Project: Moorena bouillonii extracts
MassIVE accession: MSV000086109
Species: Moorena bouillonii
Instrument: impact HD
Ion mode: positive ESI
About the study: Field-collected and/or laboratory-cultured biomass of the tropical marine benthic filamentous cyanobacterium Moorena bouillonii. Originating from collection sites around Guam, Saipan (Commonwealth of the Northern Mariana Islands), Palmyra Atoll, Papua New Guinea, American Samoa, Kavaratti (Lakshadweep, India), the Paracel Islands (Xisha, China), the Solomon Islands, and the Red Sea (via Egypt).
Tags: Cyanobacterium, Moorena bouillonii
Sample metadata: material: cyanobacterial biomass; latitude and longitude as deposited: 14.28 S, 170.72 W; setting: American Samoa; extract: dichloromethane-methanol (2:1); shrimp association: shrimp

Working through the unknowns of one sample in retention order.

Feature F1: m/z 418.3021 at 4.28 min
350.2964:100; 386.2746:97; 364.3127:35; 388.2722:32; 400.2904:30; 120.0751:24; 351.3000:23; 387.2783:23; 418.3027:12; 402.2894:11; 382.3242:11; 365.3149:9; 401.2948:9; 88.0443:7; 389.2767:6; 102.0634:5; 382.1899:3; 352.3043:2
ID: Neutral losses: H2O to 400.2904, CH4O to 386.2746, HCl to 382.3242. No formula scored well. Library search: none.

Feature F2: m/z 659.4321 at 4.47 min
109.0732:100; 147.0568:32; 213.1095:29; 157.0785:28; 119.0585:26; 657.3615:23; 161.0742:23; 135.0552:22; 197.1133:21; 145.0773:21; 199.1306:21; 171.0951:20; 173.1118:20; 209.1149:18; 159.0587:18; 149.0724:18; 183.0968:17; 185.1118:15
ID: No formula scored well. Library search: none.

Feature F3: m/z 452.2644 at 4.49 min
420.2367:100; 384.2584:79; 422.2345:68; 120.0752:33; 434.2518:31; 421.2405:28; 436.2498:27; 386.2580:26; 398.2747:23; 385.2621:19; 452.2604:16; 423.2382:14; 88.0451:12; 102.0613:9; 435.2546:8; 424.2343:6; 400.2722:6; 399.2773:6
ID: Neutral losses: H2O to 434.2518, CH4O to 420.2367. No formula scored well. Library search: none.

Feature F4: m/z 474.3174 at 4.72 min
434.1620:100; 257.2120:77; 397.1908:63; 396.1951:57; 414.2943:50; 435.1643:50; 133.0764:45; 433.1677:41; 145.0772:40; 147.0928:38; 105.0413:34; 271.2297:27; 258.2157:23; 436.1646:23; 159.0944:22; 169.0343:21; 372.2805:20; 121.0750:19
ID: Neutral losses: C2H4O2 to 414.2943. Fragments with one fitting formula: 133.0764 C8H9N2+. No formula scored well. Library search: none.

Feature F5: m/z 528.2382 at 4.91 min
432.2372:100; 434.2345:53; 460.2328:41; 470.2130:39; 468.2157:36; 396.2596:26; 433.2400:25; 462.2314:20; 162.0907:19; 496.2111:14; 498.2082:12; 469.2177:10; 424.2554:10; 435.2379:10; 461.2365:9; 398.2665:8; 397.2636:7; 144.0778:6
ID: Neutral losses: CH4O to 496.2111, C2H4O2 to 468.2157. No formula scored well. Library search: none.

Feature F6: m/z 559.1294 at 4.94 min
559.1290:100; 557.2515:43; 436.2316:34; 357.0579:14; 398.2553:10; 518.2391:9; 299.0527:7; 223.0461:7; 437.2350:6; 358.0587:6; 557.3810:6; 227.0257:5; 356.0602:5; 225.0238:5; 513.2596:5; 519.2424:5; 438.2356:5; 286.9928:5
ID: Tentative composition C26H25ClN6NaO3S+. A better scan would help confirm this.

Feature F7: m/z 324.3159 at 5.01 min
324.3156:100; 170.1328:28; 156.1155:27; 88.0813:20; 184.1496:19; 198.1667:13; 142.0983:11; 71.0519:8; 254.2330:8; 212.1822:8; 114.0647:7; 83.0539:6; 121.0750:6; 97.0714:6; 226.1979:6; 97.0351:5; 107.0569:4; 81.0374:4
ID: No formula scored well. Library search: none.

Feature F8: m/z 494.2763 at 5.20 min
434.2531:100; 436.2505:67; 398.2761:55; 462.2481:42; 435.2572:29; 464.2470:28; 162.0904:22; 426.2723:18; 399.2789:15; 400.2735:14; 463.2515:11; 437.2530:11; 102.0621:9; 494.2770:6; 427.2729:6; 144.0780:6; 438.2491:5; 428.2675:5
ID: Neutral losses: CH4O to 462.2481, C2H4O2 to 434.2531. No formula scored well. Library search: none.

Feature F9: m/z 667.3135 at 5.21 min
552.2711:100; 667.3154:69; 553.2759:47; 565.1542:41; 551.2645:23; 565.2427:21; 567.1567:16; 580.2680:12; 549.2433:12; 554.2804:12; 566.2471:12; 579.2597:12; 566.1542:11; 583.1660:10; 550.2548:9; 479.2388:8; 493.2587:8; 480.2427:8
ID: Likely formula C38H42N4O7 ([M+H]+, ion C38H43N4O7+). Estimated probability 0.78.
Assigned peaks: m/z 667.3154 C38H43N4O7+ (precursor) | m/z 579.2597 C34H35N4O5+ | m/z 565.2427 C33H33N4O5+ | m/z 552.2711 C30H38N3O7+ | m/z 551.2645 C33H35N4O4+ | m/z 550.2548 C30H36N3O7+ | m/z 479.2388 C36H31O+

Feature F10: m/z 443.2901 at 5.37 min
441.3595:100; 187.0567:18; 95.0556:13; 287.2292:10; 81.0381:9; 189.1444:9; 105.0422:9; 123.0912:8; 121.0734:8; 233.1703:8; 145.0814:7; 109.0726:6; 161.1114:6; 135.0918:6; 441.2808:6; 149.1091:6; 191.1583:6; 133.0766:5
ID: Fragments with one fitting formula: 135.0918 C8H11N2+, 133.0766 C8H9N2+, 123.0912 C7H11N2+. No formula scored well. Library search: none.

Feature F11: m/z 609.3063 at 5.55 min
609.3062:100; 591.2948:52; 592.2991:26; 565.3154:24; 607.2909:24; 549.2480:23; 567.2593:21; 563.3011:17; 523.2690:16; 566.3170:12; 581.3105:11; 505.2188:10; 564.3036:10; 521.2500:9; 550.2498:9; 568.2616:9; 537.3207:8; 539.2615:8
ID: Neutral losses: H2O to 591.2948, C3H6 to 567.2593, CO2 to 565.3154, CH2O2 to 563.3011. No formula scored well. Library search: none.

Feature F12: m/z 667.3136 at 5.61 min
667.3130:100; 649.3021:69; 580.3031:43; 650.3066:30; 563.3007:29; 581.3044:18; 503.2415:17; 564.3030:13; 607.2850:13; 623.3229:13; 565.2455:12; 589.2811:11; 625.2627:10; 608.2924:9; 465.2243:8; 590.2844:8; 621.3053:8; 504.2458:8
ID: Tentative composition C38H43N4O7+.

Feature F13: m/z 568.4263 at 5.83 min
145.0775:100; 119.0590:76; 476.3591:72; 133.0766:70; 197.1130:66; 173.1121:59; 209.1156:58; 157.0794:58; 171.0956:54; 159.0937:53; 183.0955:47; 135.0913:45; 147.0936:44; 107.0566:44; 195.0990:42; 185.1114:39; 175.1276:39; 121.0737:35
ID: Fragments with one fitting formula: 135.0913 C8H11N2+, 133.0766 C8H9N2+. No formula scored well. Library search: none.

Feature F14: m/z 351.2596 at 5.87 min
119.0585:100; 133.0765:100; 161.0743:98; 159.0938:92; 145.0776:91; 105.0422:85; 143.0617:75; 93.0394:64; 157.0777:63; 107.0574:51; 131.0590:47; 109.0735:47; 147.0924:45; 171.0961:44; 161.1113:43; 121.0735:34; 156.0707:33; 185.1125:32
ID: Fragments with one fitting formula: 133.0765 C8H9N2+. No formula scored well. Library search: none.

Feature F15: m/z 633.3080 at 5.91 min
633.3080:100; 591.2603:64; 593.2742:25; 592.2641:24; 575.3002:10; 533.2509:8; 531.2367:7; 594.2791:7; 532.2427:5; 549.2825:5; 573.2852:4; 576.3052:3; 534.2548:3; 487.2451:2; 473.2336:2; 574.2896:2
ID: Tentative composition C38H41N4O5+. Another ion of the same compound would help confirm this. Estimated probability 0.57.
Assigned peaks: m/z 633.3080 C38H41N4O5+ (precursor) | m/z 593.2742 C35H37N4O5+ | m/z 591.2603 C35H35N4O5+ | m/z 575.3002 C36H39N4O3+ | m/z 573.2852 C36H37N4O3+

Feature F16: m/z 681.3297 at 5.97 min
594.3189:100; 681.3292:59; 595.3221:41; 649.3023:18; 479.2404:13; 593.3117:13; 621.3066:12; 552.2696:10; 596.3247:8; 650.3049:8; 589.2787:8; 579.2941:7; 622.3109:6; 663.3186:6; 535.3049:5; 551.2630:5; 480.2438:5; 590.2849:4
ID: Neutral losses: CH4O to 649.3023, C2H4O2 to 621.3066. No formula scored well. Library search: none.

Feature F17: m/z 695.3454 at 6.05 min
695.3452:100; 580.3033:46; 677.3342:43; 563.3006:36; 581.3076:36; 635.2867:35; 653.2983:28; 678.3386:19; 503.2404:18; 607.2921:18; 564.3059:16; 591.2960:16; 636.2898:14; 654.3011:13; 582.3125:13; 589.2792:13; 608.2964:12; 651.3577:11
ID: Neutral losses: H2O to 677.3342, C3H6 to 653.2983, C5H8O4 to 563.3006. Ranked ion formulas (unconfirmed): C40H47N4O7+ (score 0.21, explains 84%). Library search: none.

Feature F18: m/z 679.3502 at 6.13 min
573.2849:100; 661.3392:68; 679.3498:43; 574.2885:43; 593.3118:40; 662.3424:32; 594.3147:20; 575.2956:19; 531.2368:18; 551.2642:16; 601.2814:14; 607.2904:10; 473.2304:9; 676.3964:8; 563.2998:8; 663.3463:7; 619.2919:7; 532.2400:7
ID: Neutral losses: H2O to 661.3392. Ranked ion formulas (unconfirmed): C41H48FN4O2S+ (score 0.50, explains 91%); C40H50ClF2N2O3+ (score 0.50, explains 91%). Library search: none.

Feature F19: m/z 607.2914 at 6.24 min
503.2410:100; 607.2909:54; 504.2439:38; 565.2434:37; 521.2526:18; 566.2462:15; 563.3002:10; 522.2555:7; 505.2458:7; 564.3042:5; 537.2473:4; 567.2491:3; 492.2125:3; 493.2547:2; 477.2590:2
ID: Neutral losses: C3H6 to 565.2434, CO2 to 563.3002. No formula scored well. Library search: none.

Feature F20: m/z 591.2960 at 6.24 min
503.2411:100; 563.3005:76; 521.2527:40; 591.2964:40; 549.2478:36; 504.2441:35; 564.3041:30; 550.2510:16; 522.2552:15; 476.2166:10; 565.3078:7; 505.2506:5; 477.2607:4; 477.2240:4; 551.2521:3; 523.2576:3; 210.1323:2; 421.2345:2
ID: Neutral losses: CO to 563.3005, C3H6 to 549.2478. No formula scored well. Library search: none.

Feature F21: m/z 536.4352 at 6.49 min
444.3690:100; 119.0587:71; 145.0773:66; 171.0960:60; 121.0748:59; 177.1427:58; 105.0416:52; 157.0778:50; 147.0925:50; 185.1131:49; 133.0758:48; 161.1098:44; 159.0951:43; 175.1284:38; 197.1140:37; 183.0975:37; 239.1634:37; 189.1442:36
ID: Fragments with one fitting formula: 133.0758 C8H9N2+. No formula scored well. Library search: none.

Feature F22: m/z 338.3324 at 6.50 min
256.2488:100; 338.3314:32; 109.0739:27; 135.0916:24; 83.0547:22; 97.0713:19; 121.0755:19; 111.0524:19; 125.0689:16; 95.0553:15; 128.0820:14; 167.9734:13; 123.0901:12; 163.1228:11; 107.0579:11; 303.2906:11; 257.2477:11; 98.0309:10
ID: Fragments with one fitting formula: 135.0916 C8H11N2+, 128.0820 C5H10N3O+, 121.0755 C7H9N2+. No formula scored well. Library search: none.

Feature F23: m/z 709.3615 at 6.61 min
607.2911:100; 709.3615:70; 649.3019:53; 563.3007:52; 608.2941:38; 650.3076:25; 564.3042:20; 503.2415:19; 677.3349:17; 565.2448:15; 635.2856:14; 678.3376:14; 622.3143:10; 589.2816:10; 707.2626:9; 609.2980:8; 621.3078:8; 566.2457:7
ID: Neutral losses: CH4O to 677.3349, C6H10O4 to 563.3007. No formula scored well. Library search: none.

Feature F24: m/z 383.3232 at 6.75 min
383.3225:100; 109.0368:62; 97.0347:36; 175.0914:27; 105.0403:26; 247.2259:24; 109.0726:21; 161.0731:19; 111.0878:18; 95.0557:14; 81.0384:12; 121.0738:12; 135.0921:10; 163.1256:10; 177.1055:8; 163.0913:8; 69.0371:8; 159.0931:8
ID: Fragments with one fitting formula: 135.0921 C8H11N2+. No formula scored well. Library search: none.

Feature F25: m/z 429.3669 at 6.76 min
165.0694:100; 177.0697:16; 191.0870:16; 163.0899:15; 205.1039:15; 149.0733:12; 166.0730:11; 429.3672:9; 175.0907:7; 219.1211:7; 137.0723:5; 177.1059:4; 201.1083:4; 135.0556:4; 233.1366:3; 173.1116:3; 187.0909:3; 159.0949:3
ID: No formula scored well. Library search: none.
